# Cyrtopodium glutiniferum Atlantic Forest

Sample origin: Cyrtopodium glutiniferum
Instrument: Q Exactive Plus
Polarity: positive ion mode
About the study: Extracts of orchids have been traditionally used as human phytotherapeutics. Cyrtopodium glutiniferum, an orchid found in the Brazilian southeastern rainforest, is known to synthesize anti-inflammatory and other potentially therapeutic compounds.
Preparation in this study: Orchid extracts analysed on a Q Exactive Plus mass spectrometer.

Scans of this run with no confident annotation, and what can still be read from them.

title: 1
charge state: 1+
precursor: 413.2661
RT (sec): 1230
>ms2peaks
67.055  2
70.066  3
74.061  3
81.071  3
88.076  100 [C4H10NO+]
95.086  3
102.055  4
107.085  3
113.891  2
120.066  10 [C4H10NO3+]
135.916  3
197.917  2
251.722  2
270.281  2
277.216  2
378.263  3
396.274  5
413.266  29 [C21H37N2O6+ precursor]
ID: Best ion formula, uncertain: C21H37N2O6+. Another ion of the same compound would help confirm this. Estimated probability 0.53.

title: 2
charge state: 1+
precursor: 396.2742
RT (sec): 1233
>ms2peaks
67.055  11 [C5H7+]
71.086  6 [C5H11+]
81.071  6 [C6H9+]
86.061  32 [C4H8NO+]
95.086  7 [C7H11+]
97.102  7 [C7H13+]
101.060  6 [C5H9O2+]
104.107  22 [C5H14NO+]
107.086  7 [C8H11+]
120.066  8 [C4H10NO3+]
139.112  9 [C9H15O+]
140.167  6
151.112  28 [C10H15O+]
198.149  7 [C11H20NO2+ (C11H18O3 lost)]
293.211  63
294.213  9
378.264  24 [C22H36NO4+ (H2O lost)]
396.275  100 [C22H38NO5+ precursor]
ID: Ion formula C22H38NO5+; adduct and structure open. Estimated probability 0.94.

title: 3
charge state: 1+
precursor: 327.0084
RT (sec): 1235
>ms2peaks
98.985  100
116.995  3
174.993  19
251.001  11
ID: Best ion formula, uncertain: C9H19Cl3O4P+.
